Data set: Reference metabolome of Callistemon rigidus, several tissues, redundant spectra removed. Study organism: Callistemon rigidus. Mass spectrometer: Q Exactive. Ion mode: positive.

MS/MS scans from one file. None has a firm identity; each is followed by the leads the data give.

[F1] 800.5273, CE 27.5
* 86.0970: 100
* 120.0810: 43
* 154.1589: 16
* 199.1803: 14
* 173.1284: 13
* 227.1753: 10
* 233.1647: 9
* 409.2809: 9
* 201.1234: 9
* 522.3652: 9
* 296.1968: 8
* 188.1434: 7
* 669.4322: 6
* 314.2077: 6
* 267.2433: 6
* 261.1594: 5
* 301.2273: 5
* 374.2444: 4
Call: Fragment formulas: 120.0810 C8H10N+, 86.0970 C5H12N+. Ion formula probably C42H70N7O8+.

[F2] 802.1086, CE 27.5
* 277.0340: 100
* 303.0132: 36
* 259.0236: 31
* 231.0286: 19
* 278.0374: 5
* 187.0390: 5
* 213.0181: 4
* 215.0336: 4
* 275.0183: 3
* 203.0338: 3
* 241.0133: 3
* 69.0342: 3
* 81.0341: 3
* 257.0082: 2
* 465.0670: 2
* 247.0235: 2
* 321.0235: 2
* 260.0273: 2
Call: Fragment formulas: 277.0340 C13H9O7+, 259.0236 C13H7O6+, 231.0286 C12H7O5+, 187.0390 C11H7O3+. Tentatively Pedunculagin, O=C1OCC2OC(O)C3OC(=O)c4cc(O)c(O)c(O)c4-c4c(cc(O)c(O)c4O)C(=O)OC3C2OC(=O)c2cc(O)c(O)c(O)c2-c2c1cc(O)c(O)c2O or a related isomer (C34H24O22, [M+NH4]+). Likely class: Tannins.
Ranked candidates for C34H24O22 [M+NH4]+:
Pedunculagin, O=C1OCC2OC(O)C3OC(=O)c4cc(O)c(O)c(O)c4-c4c(cc(O)c(O)c4O)C(=O)OC3C2OC(=O)c2cc(O)c(O)c(O)c2-c2c1cc(O)c(O)c2O (18%)
none of these (82%)

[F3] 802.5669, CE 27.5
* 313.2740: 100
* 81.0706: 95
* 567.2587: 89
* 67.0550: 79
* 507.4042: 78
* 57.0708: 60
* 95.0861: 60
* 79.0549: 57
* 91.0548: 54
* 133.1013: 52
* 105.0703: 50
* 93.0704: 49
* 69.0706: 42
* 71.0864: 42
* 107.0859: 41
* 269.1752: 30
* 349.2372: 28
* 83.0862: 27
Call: Low-mass fragments fit 133.1013 C10H13+, 107.0859 C8H11+, 105.0703 C8H9+, 95.0861 C7H11+, 93.0704 C7H9+, 91.0548 C7H7+, 81.0706 C6H9+. Commonly read as 91.0548 (benzyl or tropylium), though other structures fit.

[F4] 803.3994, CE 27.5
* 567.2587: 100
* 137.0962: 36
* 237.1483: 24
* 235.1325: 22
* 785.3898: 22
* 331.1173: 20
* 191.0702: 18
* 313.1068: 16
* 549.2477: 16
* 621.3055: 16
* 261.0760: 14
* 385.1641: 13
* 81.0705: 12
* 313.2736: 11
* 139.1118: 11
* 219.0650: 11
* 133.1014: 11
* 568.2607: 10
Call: Neutral losses: H2O to 785.3898. Low-mass fragments fit 139.1118 C9H15O+, 137.0962 C9H13O+, 133.1014 C10H13+, 81.0705 C6H9+.

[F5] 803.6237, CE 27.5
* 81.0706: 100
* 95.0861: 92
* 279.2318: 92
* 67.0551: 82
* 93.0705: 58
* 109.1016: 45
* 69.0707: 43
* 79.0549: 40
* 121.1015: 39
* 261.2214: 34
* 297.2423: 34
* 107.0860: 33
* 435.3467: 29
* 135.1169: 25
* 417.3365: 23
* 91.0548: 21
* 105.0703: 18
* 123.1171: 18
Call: Low-mass fragments fit 135.1169 C10H15+, 121.1015 C9H13+, 109.1016 C8H13+, 107.0860 C8H11+, 95.0861 C7H11+, 93.0705 C7H9+, 91.0548 C7H7+, 81.0706 C6H9+. Commonly read as 91.0548 (benzyl or tropylium), though other structures fit.

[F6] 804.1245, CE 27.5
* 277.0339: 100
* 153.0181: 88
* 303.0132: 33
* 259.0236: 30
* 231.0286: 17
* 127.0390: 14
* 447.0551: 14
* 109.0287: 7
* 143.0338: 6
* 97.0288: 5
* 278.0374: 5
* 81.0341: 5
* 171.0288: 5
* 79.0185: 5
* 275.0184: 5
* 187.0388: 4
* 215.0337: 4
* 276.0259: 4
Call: Peaks explained: 277.0339 C13H9O7+, 153.0181 C7H5O4+. Tentatively O=C(OC1OC2COC(=O)c3cc(O)c(O)c(O)c3-c3c(cc(O)c(O)c3O)C(=O)OC(C2O)C1OC(=O)c1cc(O)c(O)c(O)c1)c1cc(O)c(O)c(O)c1 or a related isomer (C34H26O22, [M+NH4]+). Likely class: Tannins.

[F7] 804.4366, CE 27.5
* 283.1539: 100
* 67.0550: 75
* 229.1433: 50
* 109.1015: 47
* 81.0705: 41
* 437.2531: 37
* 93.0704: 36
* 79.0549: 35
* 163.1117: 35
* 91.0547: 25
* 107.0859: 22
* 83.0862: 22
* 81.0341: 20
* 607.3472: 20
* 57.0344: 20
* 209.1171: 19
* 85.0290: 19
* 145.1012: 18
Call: Peaks explained: 283.1539 C15H23O5+, 67.0550 C5H7+. Ion formula probably C39H66NO16+.

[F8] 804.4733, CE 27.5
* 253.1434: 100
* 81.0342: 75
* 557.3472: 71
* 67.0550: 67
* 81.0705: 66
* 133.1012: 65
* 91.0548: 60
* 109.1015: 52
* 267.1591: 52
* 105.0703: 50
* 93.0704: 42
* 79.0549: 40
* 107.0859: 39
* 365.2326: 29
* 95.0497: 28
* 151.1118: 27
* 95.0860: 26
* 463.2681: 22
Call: Fragment formulas: 253.1434 C14H21O4+, 81.0342 C5H5O+, 67.0550 C5H7+. Likely formula C40H66O15 ([M+NH4]+, ion C40H70NO15+).
